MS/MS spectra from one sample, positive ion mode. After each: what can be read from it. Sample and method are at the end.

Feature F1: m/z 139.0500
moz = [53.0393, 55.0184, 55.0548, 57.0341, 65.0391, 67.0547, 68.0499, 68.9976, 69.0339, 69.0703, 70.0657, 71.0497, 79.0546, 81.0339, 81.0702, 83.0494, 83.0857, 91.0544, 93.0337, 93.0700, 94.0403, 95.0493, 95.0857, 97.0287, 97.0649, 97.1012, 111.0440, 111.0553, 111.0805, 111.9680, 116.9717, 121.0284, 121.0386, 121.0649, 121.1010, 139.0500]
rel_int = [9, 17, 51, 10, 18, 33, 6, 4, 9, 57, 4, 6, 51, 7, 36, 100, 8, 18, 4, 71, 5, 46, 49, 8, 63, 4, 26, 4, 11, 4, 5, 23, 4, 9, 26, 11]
Ion formula probably C6H7N2O2+. Eluted at 0.1 min.

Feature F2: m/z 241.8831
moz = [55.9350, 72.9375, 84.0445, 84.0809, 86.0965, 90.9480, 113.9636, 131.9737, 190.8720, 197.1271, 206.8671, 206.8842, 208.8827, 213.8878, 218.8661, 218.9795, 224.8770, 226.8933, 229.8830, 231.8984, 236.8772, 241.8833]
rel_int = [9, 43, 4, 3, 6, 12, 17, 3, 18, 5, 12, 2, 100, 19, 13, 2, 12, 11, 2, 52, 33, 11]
Reads as inorganic or metal-containing ion. Estimated probability 0.80. Eluted at 0.2 min.

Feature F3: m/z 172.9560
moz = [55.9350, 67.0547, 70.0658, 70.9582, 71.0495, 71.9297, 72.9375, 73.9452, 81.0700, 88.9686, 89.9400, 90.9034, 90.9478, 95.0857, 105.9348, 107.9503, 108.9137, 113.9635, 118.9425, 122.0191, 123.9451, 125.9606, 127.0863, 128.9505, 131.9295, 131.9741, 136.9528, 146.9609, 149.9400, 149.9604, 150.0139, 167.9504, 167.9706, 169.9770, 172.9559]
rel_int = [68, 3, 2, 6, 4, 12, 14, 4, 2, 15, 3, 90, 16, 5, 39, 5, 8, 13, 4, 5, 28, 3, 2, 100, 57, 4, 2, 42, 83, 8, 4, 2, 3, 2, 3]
Reads as inorganic or metal-containing ion. Estimated probability 0.80. Eluted at 0.3 min.

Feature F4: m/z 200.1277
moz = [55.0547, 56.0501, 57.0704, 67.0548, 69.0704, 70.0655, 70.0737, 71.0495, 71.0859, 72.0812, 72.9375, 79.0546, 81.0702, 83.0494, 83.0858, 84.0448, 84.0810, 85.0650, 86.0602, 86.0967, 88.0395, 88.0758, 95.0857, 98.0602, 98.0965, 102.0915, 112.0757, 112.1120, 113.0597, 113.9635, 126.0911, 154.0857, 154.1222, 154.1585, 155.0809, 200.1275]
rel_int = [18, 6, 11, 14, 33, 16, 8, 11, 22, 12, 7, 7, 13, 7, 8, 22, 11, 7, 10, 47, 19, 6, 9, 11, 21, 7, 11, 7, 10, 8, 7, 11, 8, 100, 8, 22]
The ion is C10H18NO3+. Estimated probability 0.98. Eluted at 0.1 min.
Peaks: 200.1275 C10H18NO3+ (precursor); 154.1222 C9H16NO+; 154.0857 C8H12NO2+; 126.0911 C7H12NO+; 113.0597 C6H9O2+; 112.1120 C7H14N+; 112.0757 C6H10NO+; 102.0915 C5H12NO+; 98.0965 C6H12N+; 98.0602 C5H8NO+; 95.0857 C7H11+; 88.0758 C4H10NO+; 88.0395 C3H6NO2+; 86.0967 C5H12N+; 86.0602 C4H8NO+; 85.0650 C5H9O+; 84.0810 C5H10N+; 84.0448 C4H6NO+; 83.0858 C6H11+; 83.0494 C5H7O+; 81.0702 C6H9+; 79.0546 C6H7+; 72.0812 C4H10N+; 71.0859 C5H11+; 71.0495 C4H7O+; 70.0655 C4H8N+; 69.0704 C5H9+; 67.0548 C5H7+; 57.0704 C4H9+; 56.0501 C3H6N+; 55.0547 C4H7+

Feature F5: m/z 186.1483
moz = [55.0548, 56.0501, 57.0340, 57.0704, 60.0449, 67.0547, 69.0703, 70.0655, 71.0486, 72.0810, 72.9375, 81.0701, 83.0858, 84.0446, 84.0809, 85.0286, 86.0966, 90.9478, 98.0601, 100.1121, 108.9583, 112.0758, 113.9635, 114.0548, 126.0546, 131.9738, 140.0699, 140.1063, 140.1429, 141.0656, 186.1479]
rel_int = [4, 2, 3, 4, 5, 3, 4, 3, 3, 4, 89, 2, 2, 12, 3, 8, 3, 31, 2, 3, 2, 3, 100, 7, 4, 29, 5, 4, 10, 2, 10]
Ion formula probably C10H20NO2+. Much of the strong signal is not assigned to this ion. Eluted at 0.2 min.

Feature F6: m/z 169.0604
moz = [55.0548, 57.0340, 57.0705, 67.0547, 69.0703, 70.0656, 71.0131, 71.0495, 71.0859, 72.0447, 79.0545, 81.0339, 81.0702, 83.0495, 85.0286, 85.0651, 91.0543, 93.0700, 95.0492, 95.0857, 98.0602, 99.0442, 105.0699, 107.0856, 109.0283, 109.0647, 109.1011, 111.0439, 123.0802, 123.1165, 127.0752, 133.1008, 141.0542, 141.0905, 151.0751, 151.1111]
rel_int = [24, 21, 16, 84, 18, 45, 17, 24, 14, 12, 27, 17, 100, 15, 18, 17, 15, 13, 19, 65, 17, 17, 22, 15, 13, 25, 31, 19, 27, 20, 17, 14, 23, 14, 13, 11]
Fragments with one fitting formula: 111.0439 C6H7O2+, 109.0283 C6H5O2+, 105.0699 C8H9+, 99.0442 C5H7O2+, 98.0602 C5H8NO+, 95.0492 C6H7O+, 91.0543 C7H7+, 85.0651 C5H9O+, 85.0286 C4H5O2+, 83.0495 C5H7O+, 81.0339 C5H5O+, 72.0447 C3H6NO+, 71.0495 C4H7O+, 71.0131 C3H3O2+, 70.0656 C4H8N+, 69.0703 C5H9+, 67.0547 C5H7+, 57.0340 C3H5O+, 55.0548 C4H7+. Often a marker: 70.0656 (proline immonium); isomers are possible. Eluted at 0.1 min.

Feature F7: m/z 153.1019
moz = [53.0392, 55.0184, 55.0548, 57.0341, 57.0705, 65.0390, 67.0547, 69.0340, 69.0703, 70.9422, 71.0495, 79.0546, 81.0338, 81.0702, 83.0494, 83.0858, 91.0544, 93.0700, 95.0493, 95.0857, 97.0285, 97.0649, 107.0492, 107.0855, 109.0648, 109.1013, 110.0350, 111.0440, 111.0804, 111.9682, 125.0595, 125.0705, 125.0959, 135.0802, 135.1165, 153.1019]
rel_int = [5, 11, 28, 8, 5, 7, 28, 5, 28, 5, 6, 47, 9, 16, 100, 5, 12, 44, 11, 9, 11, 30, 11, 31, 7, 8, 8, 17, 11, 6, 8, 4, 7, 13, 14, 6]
Ion formula probably C8H13N2O+. Estimated probability 0.82. Eluted at 0.2 min.
Peaks: 153.1019 C8H13N2O+ (precursor); 125.0705 C6H9N2O+; 111.0804 C7H11O+; 109.0648 C7H9O+; 107.0492 C7H7O+; 97.0649 C6H9O+; 95.0857 C7H11+; 95.0493 C6H7O+; 93.0700 C7H9+; 91.0544 C7H7+; 83.0858 C6H11+; 83.0494 C5H7O+; 81.0702 C6H9+; 81.0338 C5H5O+; 79.0546 C6H7+; 71.0495 C4H7O+; 69.0703 C5H9+; 69.0340 C4H5O+; 67.0547 C5H7+; 65.0390 C5H5+; 57.0705 C4H9+; 57.0341 C3H5O+; 55.0548 C4H7+; 55.0184 C3H3O+; 53.0392 C4H5+

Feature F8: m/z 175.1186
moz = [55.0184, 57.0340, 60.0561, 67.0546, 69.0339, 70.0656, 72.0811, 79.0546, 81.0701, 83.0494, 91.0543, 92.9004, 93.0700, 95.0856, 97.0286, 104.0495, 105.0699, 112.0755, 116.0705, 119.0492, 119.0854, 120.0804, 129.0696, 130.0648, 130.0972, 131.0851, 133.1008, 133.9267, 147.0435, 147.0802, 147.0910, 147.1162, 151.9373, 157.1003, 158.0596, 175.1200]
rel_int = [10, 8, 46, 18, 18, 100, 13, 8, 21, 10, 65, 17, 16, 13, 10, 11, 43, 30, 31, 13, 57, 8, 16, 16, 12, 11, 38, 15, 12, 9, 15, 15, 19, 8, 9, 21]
[M+H]+ of C6H14N4O2; best candidate, uncertain: Arginine, NC(N)=NCCCC(N)C(=O)O. Eluted at 0.2 min.

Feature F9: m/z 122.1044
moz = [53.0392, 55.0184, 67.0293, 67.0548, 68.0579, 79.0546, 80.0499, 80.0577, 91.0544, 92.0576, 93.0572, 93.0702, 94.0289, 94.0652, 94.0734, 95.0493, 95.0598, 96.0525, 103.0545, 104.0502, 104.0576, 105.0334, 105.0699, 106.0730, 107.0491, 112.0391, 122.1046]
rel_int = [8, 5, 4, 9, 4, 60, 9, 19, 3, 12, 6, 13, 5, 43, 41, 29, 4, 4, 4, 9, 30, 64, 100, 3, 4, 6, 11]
Losses from the precursor: C2H4 to 94.0734. Eluted at 0.2 min.

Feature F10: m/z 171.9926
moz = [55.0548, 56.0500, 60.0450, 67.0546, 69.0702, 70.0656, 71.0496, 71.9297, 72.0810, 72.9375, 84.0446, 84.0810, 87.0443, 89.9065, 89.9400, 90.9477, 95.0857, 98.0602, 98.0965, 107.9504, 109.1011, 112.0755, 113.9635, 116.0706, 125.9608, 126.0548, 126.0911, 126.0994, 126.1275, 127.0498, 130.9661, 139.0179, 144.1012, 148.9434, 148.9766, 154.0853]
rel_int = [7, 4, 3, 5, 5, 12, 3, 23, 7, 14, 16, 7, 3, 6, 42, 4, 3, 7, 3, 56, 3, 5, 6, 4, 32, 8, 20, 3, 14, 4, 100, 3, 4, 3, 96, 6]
Reads as inorganic or metal-containing ion. Estimated probability 0.80. Eluted at 0.2 min.

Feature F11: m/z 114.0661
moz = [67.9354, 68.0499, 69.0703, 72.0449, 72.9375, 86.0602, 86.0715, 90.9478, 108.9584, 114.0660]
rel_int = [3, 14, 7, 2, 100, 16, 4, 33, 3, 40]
Ion formula probably C4H8N3O+. A better scan would help confirm this. Much of the strong signal is not assigned to this ion. Eluted at 0.2 min.

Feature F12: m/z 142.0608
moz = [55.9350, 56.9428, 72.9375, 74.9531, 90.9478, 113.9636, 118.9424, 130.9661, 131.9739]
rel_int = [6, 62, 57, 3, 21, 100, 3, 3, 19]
Reads as inorganic or metal-containing ion. Estimated probability 0.80. Eluted at 0.2 min.

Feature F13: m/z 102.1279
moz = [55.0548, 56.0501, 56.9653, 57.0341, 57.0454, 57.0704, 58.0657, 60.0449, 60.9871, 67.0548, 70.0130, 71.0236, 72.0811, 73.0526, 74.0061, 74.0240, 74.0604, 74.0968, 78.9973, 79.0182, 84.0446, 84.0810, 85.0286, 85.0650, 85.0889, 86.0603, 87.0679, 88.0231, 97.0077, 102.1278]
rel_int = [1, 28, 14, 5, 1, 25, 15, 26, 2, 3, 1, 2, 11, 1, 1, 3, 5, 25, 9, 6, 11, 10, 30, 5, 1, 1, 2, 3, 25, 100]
Likely formula C6H15N ([M+H]+, ion C6H16N+). Eluted at 0.3 min.

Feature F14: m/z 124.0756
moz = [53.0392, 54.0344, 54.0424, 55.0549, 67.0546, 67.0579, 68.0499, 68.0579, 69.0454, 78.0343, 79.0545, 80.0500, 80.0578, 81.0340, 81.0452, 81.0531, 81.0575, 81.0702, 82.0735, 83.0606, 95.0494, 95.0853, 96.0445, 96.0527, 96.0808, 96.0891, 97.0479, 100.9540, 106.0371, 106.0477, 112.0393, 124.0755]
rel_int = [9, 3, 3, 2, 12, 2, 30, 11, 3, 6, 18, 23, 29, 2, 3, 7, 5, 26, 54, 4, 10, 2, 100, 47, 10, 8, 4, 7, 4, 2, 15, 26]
Likely formula C7H9NO ([M+H]+, ion C7H10NO+). Estimated probability 0.86. Eluted at 0.1 min.
Structure candidates for C7H9NO [M+H]+, most likely first: 1-Ethyl-1H-pyrrole-2-carbaldehyde, CCn1cccc1C=O (46%); other (54%)
Peaks: 124.0755 C7H10NO+ (precursor); 96.0808 C6H10N+; 96.0445 C5H6NO+; 95.0494 C6H7O+; 81.0702 C6H9+; 80.0500 C5H6N+; 79.0545 C6H7+; 78.0343 C5H4N+; 68.0499 C4H6N+; 67.0546 C5H7+; 53.0392 C4H5+

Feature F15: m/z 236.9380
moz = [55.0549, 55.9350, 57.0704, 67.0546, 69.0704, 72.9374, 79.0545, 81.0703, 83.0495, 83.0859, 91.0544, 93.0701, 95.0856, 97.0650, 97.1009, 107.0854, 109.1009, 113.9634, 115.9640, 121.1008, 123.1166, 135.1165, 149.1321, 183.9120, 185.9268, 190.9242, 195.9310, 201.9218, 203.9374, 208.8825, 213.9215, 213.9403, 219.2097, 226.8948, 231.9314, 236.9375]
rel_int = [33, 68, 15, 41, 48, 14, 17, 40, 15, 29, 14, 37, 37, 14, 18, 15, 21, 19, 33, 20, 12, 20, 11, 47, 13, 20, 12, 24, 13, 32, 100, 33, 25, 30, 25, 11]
Reads as inorganic or metal-containing ion. Estimated probability 0.80. Eluted at 0.2 min.

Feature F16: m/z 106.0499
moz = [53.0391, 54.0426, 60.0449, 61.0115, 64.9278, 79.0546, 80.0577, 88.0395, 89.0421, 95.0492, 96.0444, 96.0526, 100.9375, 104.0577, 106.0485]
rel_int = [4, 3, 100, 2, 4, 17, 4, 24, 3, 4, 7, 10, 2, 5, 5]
Likely SERINE, NC(CO)C(=O)O (C3H7NO3, [M+H]+). Class: Carboxylic acids and derivatives. Estimated probability 0.82. Eluted at 0.2 min.
Structure candidates for C3H7NO3 [M+H]+, most likely first: SERINE, NC(CO)C(=O)O (82%); other (18%)
Peaks: 88.0395 C3H6NO2+; 60.0449 C2H6NO+

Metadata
Acquired on: Q Exactive Plus
Preparation in this study: Standard at 10 uM in 100% LC-MS-grade methanol, run on a C8 column, Q Exactive Plus.
Method: C8 column, Q Exactive Plus
Run type: standard
Material: octadecenamide
Extract: 100% LC-MS-grade methanol
Dose: 10 uM
Dataset: Wildling Project Octadecenamide Standard
